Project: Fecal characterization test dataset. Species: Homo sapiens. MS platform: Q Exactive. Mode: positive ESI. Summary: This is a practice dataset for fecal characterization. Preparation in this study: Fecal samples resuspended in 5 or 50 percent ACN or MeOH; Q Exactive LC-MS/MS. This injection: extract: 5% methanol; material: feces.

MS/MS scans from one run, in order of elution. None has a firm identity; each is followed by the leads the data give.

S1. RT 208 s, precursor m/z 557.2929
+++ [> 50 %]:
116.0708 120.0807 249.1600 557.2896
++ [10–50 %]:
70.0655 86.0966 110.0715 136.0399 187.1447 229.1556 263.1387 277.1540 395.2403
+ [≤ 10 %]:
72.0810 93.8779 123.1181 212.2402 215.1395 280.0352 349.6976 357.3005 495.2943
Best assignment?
Precursor loses C6H10O5 to 395.2403. By mass alone: 120.0807 C8H10N+, 116.0708 C5H10NO2+, 70.0655 C4H8N+. No formula scored well. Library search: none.

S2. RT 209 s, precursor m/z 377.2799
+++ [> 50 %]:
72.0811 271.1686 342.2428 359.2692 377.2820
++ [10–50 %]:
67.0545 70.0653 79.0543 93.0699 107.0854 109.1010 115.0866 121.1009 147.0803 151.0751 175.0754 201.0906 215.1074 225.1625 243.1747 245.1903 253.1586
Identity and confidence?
Precursor loses H2O to 359.2692, H2O + NH3 to 342.2428. Ranked ion formulas (unconfirmed): C22H37N2O3+ (79% of fragment height). The first would be C22H36N2O3 as [M+H]+. Under C22H37N2O3+: peaks explained: 359.2692 C22H35N2O2+, 342.2428 C22H32NO2+, 243.1747 C17H23O+, 121.1009 C9H13+, 93.0699 C7H9+, 72.0811 C4H10N+. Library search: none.

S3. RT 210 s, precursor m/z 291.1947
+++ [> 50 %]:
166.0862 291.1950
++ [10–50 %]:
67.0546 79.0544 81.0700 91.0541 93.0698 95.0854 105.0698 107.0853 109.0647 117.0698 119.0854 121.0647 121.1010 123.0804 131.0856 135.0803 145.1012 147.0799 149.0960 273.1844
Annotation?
Precursor loses H2O to 273.1844. The ion is C18H27O3+.

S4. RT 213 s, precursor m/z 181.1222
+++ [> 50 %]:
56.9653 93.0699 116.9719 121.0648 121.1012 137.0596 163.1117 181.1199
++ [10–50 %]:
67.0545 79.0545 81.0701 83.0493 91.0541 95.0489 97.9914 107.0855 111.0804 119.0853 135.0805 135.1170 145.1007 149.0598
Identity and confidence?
Precursor loses H2O to 163.1117, CH2O2 to 135.1170, C2H6O to 135.0805, C2H4O2 to 121.1012. By mass alone: 163.1117 C11H15O+, 121.1012 C9H13+, 93.0699 C7H9+. No formula scored well. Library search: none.

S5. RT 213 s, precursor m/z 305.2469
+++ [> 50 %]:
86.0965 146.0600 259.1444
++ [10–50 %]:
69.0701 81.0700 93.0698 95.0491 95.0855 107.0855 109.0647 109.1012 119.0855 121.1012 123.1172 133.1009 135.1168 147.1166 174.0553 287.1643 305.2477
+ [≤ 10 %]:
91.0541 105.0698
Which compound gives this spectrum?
By mass alone: 95.0855 C7H11+, 86.0965 C5H12N+, 81.0700 C6H9+. No formula scored well. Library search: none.

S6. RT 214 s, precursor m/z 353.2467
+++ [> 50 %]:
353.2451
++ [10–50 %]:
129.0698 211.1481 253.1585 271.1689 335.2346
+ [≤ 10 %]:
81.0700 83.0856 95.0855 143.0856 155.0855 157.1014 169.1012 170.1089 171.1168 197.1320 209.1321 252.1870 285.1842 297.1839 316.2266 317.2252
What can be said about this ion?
Precursor loses 2 H2O to 317.2252, C4H8 to 297.1839, C5H8 to 285.1842. By mass alone: 157.1014 C12H13+, 129.0698 C10H9+, 95.0855 C7H11+. No formula scored well. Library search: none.

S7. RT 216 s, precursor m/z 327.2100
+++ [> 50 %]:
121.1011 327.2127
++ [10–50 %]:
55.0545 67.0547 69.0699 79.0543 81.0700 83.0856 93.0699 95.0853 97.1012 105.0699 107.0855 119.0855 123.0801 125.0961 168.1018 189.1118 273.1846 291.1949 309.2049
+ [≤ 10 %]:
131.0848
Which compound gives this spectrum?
By mass alone: 125.0961 C8H13O+, 121.1011 C9H13+, 97.1012 C7H13+. Ranked ion formulas (unconfirmed): C17H31N2O2S+ (77% of fragment height). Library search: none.

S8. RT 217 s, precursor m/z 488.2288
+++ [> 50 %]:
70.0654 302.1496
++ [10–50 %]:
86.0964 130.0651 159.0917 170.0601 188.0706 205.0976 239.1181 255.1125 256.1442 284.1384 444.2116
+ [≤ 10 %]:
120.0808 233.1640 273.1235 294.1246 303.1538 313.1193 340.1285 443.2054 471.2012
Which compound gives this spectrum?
[M+H]+ of C27H29N5O4; probably NC(Cc1c[nH]c2ccccc12)C(=O)N1CCCC1C(=O)NC(Cc1c[nH]c2ccccc12)C(=O)O or a near isomer.
Possible structures for C27H29N5O4 [M+H]+ (probability): NC(Cc1c[nH]c2ccccc12)C(=O)N1CCCC1C(=O)NC(Cc1c[nH]c2ccccc12)C(=O)O (73%); none of these (27%)
